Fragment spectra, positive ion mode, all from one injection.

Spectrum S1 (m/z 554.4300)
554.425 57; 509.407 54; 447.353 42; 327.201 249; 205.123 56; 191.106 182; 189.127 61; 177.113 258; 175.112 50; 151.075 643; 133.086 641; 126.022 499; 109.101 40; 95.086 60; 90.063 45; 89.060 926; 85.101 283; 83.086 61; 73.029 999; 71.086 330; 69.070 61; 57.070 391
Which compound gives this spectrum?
Ion formula probably C28H60NO9+. This scan alone may not settle the call. Estimated probability 0.60. tR 338 s.
Candidates for C28H56O9 [M+NH4]+, with the chance of each: CCCCCCCCCCCCCC(=O)OCCOCCOCCOCCOCCOCCOCCO, p=14% | something else, p=86%
Peak assignments: 554.425: C28H60NO9+ (precursor) | 509.407: C27H57O8+ | 327.201: C14H31O8+ | 205.123: C13H17O2+ | 191.106: C12H15O2+ | 189.127: C13H17O+ | 177.113: C8H17O4+ | 175.112: C12H15O+ | 151.075: C9H11O2+ | 133.086: C6H13O3+ | 109.101: C8H13+ | 95.086: C7H11+ | 89.060: C4H9O2+ | 85.101: C6H13+ | 83.086: C6H11+ | 73.029: C3H5O2+ | 71.086: C5H11+ | 69.070: C5H9+ | 57.070: C4H9+

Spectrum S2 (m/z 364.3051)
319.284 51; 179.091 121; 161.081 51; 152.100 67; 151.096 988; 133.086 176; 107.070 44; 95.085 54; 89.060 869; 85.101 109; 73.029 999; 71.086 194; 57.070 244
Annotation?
[M+NH4]+ of C19H38O5; probably 2-[2-(2-dodecoxyethoxy)ethoxy]ethyl formate, CCCCCCCCCCCCOCCOCCOCCOC=O or a near isomer. Class: Carboxylic acids and derivatives. Estimated probability 0.72. tR 340 s.
Candidates for C19H38O5 [M+NH4]+, with the chance of each: 2-[2-(2-dodecoxyethoxy)ethoxy]ethyl formate, CCCCCCCCCCCCOCCOCCOCCOC=O, p=72% | something else, p=28%
Peak assignments: 319.284: C18H39O4+ | 179.091: C7H15O5+ | 161.081: C7H13O4+ | 151.096: C6H15O4+ | 107.070: C4H11O3+ | 95.085: C7H11+ | 85.101: C6H13+ | 73.029: C3H5O2+ | 71.086: C5H11+ | 57.070: C4H9+

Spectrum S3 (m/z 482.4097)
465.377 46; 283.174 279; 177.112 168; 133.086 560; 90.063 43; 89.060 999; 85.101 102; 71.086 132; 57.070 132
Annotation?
Likely formula C25H52O7 ([M+NH4]+, ion C25H56NO7+). Estimated probability 0.86. tR 334 s.
Candidates for C25H52O7 [M+NH4]+, with the chance of each: CCCCCCCCCCCCCOCCOCCOCCOCCOCCOCCO, p=27% | CCCCCCCCCCCC(C)OCCOCCOCCOCCOCCOCCO (in silico), p=8% | something else, p=65%
Peak assignments: 465.377: C25H53O7+ | 283.174: C12H27O7+ | 85.101: C6H13+ | 71.086: C5H11+ | 57.070: C4H9+

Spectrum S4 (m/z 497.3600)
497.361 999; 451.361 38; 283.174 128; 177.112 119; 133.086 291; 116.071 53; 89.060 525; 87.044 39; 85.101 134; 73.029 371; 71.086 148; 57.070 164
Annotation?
Likely formula C30H50O4 ([M+Na]+, ion C30H50NaO4+). Another ion of the same compound would help confirm this. Estimated probability 0.70. tR 337 s.
Peak assignments: 497.361: C30H50NaO4+ (precursor) | 87.044: C4H7O2+ | 85.101: C6H13+ | 73.029: C3H5O2+ | 71.086: C5H11+ | 57.070: C4H9+

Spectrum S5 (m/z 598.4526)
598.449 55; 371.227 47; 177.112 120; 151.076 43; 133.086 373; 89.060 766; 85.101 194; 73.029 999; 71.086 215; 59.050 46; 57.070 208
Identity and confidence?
Ion formula probably C30H64NO10+. Estimated probability 0.60. tR 341 s.
Candidates for C30H60O10 [M+NH4]+, with the chance of each: CCCCCCCCCCCCCC(=O)OCCOCCOCCOCCOCCOCCOCCOCCO, p=16% | CCCCCCCCCCCCOCCOCCOCCOCCOCCOCCOCCOCCOC(C)=O, p=3% | something else, p=81%
Peak assignments: 598.449: C30H64NO10+ (precursor) | 371.227: C16H35O9+ | 177.112: C8H17O4+ | 151.076: C9H11O2+ | 133.086: C6H13O3+ | 89.060: C4H9O2+ | 85.101: C6H13+ | 73.029: C3H5O2+ | 71.086: C5H11+ | 59.050: C3H7O+ | 57.070: C4H9+

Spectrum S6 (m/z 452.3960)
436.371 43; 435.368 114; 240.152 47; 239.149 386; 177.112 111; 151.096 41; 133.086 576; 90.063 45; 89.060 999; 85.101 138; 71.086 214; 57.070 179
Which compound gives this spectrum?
Tentatively CCCCCCCCCCCCCCOCCOCCOCCOCCOCCO or a related isomer (C24H50O6, [M+NH4]+). Estimated probability 0.55. tR 341 s.
Candidates for C24H50O6 [M+NH4]+, with the chance of each: CCCCCCCCCCCCCCOCCOCCOCCOCCOCCO, p=55% | something else, p=45%
Peak assignments: 435.368: C24H51O6+ | 239.149: C10H23O6+ | 151.096: C6H15O4+ | 85.101: C6H13+ | 71.086: C5H11+ | 57.070: C4H9+

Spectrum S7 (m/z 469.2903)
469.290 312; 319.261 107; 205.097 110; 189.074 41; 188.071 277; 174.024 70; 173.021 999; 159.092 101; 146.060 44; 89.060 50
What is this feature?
Likely the lipid LPG O-16:1 (C22H45O8P, [M+H]+). This scan alone may not settle the call. Estimated probability 0.74. tR 339 s.
Peak assignments: 469.290: C22H46O8P+ (precursor) | 319.261: C21H35O2+ | 205.097: C9H18O3P+ | 173.021: C3H10O6P+ | 89.060: C4H9O2+

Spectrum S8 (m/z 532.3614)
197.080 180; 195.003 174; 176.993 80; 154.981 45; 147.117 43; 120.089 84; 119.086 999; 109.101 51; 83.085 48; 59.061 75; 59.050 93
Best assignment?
Likely formula C31H46O6 ([M+NH4]+, ion C31H50NO6+). This scan alone may not settle the call. Estimated probability 0.75. tR 336 s.
Peak assignments: 197.080: C10H13O4+ | 147.117: C11H15+ | 119.086: C9H11+ | 109.101: C8H13+ | 83.085: C6H11+ | 59.050: C3H7O+

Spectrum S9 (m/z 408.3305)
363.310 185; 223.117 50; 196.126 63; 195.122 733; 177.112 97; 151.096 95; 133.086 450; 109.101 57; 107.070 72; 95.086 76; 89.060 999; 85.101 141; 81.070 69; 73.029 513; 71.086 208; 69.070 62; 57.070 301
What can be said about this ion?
Tentatively 2-[2-[2-(2-dodecoxyethoxy)ethoxy]ethoxy]ethyl formate, CCCCCCCCCCCCOCCOCCOCCOCCOC=O or a related isomer (C21H42O6, [M+NH4]+). Class: Carboxylic acids and derivatives. Estimated probability 0.69. tR 339 s.
Candidates for C21H42O6 [M+NH4]+, with the chance of each: 2-[2-[2-(2-dodecoxyethoxy)ethoxy]ethoxy]ethyl formate, CCCCCCCCCCCCOCCOCCOCCOCCOC=O, p=69% | something else, p=31%
Peak assignments: 363.310: C20H43O5+ | 223.117: C9H19O6+ | 195.122: C8H19O5+ | 151.096: C6H15O4+ | 109.101: C8H13+ | 107.070: C4H11O3+ | 95.086: C7H11+ | 85.101: C6H13+ | 81.070: C6H9+ | 73.029: C3H5O2+ | 71.086: C5H11+ | 69.070: C5H9+ | 57.070: C4H9+

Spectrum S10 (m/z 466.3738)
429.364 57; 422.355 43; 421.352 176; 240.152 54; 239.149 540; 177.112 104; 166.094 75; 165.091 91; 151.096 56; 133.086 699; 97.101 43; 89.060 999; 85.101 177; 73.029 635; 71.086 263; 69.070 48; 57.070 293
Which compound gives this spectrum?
Likely formula C24H48O7 ([M+NH4]+, ion C24H52NO7+). Class: Carboxylic acids and derivatives. This scan alone may not settle the call. Estimated probability 0.81. tR 342 s.
Candidates for C24H48O7 [M+NH4]+, with the chance of each: CCCCCCCCCCCCCC(=O)OCCOCCOCCOCCOCCO, p=6% | CCCCCCCCCCCCCOCCOCCOCCOCCOCCOC=O (in silico), p=5% | CCCCCCCCCCCCOCCOCCOCCOCCOCCOC(C)=O, p=3% | something else, p=86%
Peak assignments: 421.352: C23H49O6+ | 239.149: C10H23O6+ | 165.091: C10H13O2+ | 151.096: C6H15O4+ | 97.101: C7H13+ | 85.101: C6H13+ | 73.029: C3H5O2+ | 71.086: C5H11+ | 69.070: C5H9+ | 57.070: C4H9+

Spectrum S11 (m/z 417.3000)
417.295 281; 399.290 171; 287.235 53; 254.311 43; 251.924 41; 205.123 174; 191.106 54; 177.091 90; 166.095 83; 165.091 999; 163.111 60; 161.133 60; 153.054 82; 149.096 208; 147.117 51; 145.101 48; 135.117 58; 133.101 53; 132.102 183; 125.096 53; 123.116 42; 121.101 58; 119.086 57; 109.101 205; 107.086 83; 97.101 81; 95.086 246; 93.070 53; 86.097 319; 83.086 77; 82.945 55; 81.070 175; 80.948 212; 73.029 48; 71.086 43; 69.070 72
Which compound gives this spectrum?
Precursor loses H2O to 399.290. Fragments with one fitting formula: 161.133 C12H17+, 147.117 C11H15+, 135.117 C10H15+, 133.101 C10H13+, 121.101 C9H13+, 119.086 C9H11+, 109.101 C8H13+, 107.086 C8H11+, 97.101 C7H13+, 95.086 C7H11+, 93.070 C7H9+, 86.097 C5H12N+, 83.086 C6H11+, 81.070 C6H9+, 69.070 C5H9+. Possible markers: 86.097 (leucine or isoleucine immonium). tR 336 s.

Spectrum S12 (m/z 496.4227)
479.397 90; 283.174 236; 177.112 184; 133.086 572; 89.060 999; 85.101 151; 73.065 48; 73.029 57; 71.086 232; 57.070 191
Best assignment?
Tentatively 3,6,9,12,15,18-Hexaoxadotriacontan-1-ol, CCCCCCCCCCCCCCOCCOCCOCCOCCOCCOCCO or a related isomer (C26H54O7, [M+NH4]+). Estimated probability 0.58. tR 341 s.
Candidates for C26H54O7 [M+NH4]+, with the chance of each: 3,6,9,12,15,18-Hexaoxadotriacontan-1-ol, CCCCCCCCCCCCCCOCCOCCOCCOCCOCCOCCO, p=58% | something else, p=42%
Peak assignments: 479.397: C26H55O7+ | 283.174: C12H27O7+ | 85.101: C6H13+ | 73.065: C4H9O+ | 73.029: C3H5O2+ | 71.086: C5H11+ | 57.070: C4H9+

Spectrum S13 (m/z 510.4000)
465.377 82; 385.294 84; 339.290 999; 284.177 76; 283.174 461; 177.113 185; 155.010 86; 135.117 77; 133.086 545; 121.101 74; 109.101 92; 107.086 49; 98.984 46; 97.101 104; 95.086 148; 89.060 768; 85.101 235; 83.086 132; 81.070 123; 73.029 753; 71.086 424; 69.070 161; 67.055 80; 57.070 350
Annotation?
Ion formula probably C26H56NO8+. Estimated probability 0.58. tR 338 s.
Peak assignments: 465.377: C25H53O7+ | 283.174: C12H27O7+ | 177.113: C8H17O4+ | 135.117: C10H15+ | 133.086: C6H13O3+ | 121.101: C9H13+ | 109.101: C8H13+ | 107.086: C8H11+ | 97.101: C7H13+ | 95.086: C7H11+ | 89.060: C4H9O2+ | 85.101: C6H13+ | 83.086: C6H11+ | 81.070: C6H9+ | 73.029: C3H5O2+ | 71.086: C5H11+ | 69.070: C5H9+ | 67.055: C5H7+ | 57.070: C4H9+

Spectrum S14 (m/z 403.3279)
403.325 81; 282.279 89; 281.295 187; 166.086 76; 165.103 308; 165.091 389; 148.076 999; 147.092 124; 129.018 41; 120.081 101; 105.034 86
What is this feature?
Ion formula probably C25H43N2O2+. This scan alone may not settle the call. Estimated probability 0.64. tR 342 s.
Peak assignments: 282.279: C18H36NO+ | 281.295: C18H37N2+ | 166.086: C9H12NO2+ | 165.103: C9H13N2O+ | 165.091: C10H13O2+ | 148.076: C9H10NO+ | 147.092: C9H11N2+ | 120.081: C8H10N+ | 105.034: C7H5O+

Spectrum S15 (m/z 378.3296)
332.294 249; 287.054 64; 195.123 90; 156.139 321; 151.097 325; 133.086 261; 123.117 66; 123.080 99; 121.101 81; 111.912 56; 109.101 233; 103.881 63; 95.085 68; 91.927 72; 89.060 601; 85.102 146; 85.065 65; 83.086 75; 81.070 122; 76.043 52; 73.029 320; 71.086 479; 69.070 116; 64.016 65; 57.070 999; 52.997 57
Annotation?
Ion formula probably C21H45O5+. What was isolated is the M+1 isotope of that ion. Estimated probability 0.56. tR 337 s.

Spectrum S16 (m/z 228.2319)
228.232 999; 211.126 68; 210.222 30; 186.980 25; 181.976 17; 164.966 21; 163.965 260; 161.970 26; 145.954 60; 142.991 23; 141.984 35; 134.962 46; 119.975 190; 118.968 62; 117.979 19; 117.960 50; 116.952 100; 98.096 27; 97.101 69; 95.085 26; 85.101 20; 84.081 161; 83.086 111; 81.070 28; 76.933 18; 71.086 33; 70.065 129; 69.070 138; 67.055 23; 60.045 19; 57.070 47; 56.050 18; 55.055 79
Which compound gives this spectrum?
Likely formula C14H29NO ([M+H]+, ion C14H30NO+). tR 339 s.

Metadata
Organism: Mus musculus
Mass spectrometer: Q Exactive
Preparation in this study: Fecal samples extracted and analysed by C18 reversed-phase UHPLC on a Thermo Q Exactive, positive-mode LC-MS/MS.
Time: before sleep disruption
Material: feces
Medium: high-fat diet
Latitude and longitude as deposited: 42.06 N, 87.67 W
Treatment: control (no sleep disruption)
Method: C18 RP UHPLC, Q Exactive, positive mode
Strain: C57BL/6N
Data set: ONR MouseStudy
